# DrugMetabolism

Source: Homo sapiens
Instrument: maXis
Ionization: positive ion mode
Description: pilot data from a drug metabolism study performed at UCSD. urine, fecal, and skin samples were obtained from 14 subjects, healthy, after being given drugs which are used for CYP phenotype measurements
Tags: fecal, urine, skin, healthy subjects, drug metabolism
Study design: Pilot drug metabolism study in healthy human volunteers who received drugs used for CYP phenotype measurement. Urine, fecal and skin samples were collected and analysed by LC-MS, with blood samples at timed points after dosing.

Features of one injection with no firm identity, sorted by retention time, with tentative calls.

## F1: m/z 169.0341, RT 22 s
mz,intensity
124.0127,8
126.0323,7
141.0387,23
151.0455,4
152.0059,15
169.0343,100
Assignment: [M+H]+ of C5H4N4O3, probably Uric acid, O=c1[nH]c(=O)c2[nH]c(O)nc2[nH]1. Class: Imidazopyrimidines. This scan alone may not settle the call.
Peak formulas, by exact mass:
  169.0343: C5H5N4O3+ (precursor)
  141.0387: C4H5N4O2+
  124.0127: C4H2N3O2+
Candidates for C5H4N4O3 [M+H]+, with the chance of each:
  Uric acid, O=c1[nH]c(=O)c2[nH]c(O)nc2[nH]1 (80%)
  2,4-dihydro-1H-pyrazolo[4,3-d]pyrimidine-3,5,7-trione, O=c1[nH]c(=O)c2[nH][nH]c(=O)c2[nH]1 (3%)
  something else (17%)

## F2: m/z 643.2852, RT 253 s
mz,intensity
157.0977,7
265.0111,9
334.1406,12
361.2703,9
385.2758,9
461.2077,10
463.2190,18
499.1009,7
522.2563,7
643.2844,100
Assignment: Losses from the precursor: C6H12O6 to 463.2190.

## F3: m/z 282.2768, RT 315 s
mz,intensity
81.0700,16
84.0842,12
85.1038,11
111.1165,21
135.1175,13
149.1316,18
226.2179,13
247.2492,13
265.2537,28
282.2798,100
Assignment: Ion formula probably C18H36NO+.
Peak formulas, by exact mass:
  282.2798: C18H36NO+ (precursor)
  265.2537: C18H33O+
  226.2179: C14H28NO+
  149.1316: C11H17+
  135.1175: C10H15+
  111.1165: C8H15+
  81.0700: C6H9+

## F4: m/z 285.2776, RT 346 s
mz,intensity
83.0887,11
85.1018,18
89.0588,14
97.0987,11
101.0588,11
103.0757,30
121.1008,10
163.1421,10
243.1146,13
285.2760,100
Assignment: Composition C18H37O2+; not identified further.
